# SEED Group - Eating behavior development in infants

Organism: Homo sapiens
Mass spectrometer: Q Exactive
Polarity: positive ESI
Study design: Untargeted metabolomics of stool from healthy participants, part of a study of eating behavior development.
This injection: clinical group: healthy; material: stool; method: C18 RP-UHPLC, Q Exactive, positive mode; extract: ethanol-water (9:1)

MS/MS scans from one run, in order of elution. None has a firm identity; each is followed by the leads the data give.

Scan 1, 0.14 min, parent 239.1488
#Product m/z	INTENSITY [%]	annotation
84.9598	31
89.0598	100	C4H9O2+ (*CCOCCO)
133.0860	40
177.1120	5	C8H17O4+ (*CCOCCOCCOCCO)
184.9690	7
215.9196	9
216.9505	12
220.9264	6
234.9605	16
239.1462	6	precursor
Annotation: [M+H]+ of C10H22O6, probably pentaethylene glycol, OCCOCCOCCOCCOCCO.
Possible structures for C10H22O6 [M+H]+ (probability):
- 0.85 pentaethylene glycol, OCCOCCOCCOCCOCCO
- 0.15 something else

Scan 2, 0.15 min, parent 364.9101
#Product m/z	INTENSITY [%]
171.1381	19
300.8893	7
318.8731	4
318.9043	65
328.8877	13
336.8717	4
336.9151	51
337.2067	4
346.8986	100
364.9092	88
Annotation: Likely inorganic or metal-containing ion.

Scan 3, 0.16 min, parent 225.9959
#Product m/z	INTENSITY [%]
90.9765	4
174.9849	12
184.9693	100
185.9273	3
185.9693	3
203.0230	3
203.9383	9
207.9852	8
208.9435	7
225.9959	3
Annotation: Likely inorganic or metal-containing ion.

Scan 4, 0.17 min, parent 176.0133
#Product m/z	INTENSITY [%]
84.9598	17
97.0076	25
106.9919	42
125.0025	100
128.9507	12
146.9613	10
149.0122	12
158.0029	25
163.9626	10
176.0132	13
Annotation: Probably not a sample metabolite as such: calcium adduct ion, CaC6H6N3O+.

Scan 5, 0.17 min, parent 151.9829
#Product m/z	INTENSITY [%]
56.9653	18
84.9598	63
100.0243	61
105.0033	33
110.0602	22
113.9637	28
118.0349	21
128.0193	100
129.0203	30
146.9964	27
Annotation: Not annotated.

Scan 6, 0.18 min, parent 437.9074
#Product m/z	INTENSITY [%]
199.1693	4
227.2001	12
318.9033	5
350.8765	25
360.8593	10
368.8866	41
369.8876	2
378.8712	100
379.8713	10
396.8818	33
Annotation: Likely inorganic or metal-containing ion.

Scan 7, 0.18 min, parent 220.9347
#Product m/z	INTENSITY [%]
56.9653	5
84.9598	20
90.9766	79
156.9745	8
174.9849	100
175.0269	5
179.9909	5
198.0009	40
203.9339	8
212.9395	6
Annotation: Likely inorganic or metal-containing ion.

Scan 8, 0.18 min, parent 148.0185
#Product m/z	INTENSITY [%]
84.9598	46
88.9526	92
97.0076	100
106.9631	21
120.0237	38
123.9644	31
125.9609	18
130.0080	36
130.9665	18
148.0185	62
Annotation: Neutral losses: H2O to 130.0080, CO to 120.0237.

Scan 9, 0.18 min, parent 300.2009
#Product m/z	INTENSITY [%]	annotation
89.0597	100	C4H9O2+
133.0859	51
177.1122	16
204.9338	16
222.9447	8
230.9302	12
248.9400	26
272.9435	12
276.9566	12
283.1747	38	C12H27O7+ (loss of NH3)
Annotation: Tentative composition C12H30NO7+.
Possible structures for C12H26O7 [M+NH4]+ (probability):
- 0.30 Hexaethylene glycol, OCCOCCOCCOCCOCCOCCO
- 0.70 something else

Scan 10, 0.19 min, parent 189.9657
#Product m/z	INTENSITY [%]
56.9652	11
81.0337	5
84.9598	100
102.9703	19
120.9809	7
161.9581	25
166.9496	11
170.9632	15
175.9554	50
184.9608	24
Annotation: Likely inorganic or metal-containing ion.

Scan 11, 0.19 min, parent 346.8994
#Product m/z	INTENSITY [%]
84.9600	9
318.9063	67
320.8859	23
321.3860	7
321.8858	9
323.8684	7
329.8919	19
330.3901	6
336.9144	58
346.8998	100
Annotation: Likely inorganic or metal-containing ion.

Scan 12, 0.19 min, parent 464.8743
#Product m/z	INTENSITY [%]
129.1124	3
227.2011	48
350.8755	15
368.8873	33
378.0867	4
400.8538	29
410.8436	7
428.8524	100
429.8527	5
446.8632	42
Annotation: Likely inorganic or metal-containing ion.

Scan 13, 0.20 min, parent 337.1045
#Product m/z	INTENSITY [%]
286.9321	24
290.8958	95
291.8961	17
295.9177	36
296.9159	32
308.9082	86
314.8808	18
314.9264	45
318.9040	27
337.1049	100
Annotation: Composition C18H18NaO5+; not identified further. This ion alone may not settle the call. Much of the strong signal is not assigned to this ion.

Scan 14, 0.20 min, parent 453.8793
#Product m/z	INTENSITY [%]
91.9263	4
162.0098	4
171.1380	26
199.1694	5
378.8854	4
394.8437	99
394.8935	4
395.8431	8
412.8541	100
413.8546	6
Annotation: Likely inorganic or metal-containing ion.

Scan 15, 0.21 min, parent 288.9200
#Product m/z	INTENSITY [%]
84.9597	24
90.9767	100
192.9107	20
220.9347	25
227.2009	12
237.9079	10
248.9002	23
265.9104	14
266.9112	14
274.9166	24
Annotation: Likely inorganic or metal-containing ion.

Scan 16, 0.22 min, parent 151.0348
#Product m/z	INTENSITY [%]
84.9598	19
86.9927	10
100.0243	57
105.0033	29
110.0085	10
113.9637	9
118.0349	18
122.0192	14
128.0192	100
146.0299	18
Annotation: Probably not a sample metabolite as such: magnesium adduct ion, MgC5H7N2O2+. A better scan would help confirm this.

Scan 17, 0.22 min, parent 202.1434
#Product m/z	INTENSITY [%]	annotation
56.9652	7
84.9598	18
86.0965	6	C5H12N+ (loss of C5H8O3)
156.1747	16
157.0175	7
161.0022	11
175.0278	10
184.1332	100	C10H18NO2+ (loss of H2O)
184.9695	24
202.1440	16	precursor
Annotation: Tentative composition C10H20NO3+.

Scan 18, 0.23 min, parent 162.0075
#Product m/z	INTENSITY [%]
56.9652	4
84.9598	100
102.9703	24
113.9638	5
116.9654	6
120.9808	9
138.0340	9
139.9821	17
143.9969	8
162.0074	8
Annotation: Likely metal adduct ion.

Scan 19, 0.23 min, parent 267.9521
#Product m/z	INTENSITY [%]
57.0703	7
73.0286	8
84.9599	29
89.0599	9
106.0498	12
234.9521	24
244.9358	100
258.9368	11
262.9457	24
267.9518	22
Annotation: Likely inorganic or metal-containing ion.

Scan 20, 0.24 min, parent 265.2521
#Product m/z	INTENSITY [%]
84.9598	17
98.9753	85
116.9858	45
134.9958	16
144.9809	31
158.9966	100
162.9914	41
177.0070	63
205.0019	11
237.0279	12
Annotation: Composition C18H33O+; not identified further. A better scan would help confirm this. Much of the strong signal is not assigned to this ion.

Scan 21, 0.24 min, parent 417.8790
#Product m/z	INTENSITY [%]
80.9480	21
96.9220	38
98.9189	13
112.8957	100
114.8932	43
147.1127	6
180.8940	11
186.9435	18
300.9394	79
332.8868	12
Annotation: Likely inorganic or metal-containing ion.

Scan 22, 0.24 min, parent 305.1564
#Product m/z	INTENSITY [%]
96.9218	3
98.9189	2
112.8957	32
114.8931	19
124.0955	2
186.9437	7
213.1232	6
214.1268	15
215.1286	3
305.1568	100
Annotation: Tentative composition C12H26NaO7+. This ion alone may not settle the call.

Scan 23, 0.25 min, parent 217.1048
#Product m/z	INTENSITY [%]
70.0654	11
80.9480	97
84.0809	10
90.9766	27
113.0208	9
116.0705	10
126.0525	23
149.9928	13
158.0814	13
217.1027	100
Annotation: Likely inorganic or metal-containing ion. A better scan would help confirm this.

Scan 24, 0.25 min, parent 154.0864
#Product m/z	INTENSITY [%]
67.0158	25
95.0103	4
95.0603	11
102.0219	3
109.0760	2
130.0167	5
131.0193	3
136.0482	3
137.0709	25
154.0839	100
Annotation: Low-mass fragments fit 109.0760 C6H9N2+, 95.0603 C5H7N2+.

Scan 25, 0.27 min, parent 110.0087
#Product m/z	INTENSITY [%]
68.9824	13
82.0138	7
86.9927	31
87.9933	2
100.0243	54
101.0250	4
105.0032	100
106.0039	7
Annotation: Probably not a sample metabolite as such: magnesium adduct ion, MgC3H4NO2+.

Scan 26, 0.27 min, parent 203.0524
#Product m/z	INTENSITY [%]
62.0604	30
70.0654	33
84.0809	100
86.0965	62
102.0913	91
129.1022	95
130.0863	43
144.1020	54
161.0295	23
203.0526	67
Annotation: Not annotated.

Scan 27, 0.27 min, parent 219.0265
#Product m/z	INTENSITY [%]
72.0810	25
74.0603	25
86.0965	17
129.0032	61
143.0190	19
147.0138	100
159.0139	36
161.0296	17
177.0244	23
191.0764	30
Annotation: Low-mass fragments fit 74.0603 C3H8NO+.

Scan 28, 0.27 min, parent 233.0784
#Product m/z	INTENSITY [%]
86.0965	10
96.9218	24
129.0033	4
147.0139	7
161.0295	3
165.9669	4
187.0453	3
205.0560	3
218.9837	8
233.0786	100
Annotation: Low-mass fragments fit 86.0965 C5H12N+. Commonly read as 86.0965 (leucine or isoleucine immonium), though other structures fit.

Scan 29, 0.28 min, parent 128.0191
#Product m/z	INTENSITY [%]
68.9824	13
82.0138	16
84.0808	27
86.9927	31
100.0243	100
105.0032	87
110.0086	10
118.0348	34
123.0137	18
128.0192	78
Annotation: Probably not a sample metabolite as such: magnesium adduct ion, MgC3H6NO3+.

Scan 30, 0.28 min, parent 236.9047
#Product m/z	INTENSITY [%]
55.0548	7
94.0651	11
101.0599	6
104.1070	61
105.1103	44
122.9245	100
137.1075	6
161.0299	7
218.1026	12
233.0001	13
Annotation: No annotation.

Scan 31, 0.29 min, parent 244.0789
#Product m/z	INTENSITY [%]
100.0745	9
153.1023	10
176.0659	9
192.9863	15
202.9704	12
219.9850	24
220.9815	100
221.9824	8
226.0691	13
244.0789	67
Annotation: Tentative composition C8H15NNaO6+. A better scan would help confirm this. Much of the strong signal is not assigned to this ion.

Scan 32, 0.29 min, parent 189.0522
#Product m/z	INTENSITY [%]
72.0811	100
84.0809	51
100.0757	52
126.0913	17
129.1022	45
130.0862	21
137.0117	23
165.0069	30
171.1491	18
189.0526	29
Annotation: Low-mass fragments fit 84.0809 C5H10N+, 72.0811 C4H10N+. Commonly read as 84.0809 (lysine or pipecolate immonium), though other structures fit.

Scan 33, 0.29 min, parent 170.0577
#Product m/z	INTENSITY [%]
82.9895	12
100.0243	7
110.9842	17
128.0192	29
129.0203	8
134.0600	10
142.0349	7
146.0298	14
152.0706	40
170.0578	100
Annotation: Tentative composition C6H13KNO2+. This ion alone may not settle the call.

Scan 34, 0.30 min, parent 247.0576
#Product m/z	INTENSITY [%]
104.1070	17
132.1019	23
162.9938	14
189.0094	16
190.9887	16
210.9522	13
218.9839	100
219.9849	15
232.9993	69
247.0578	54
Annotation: Unassigned.
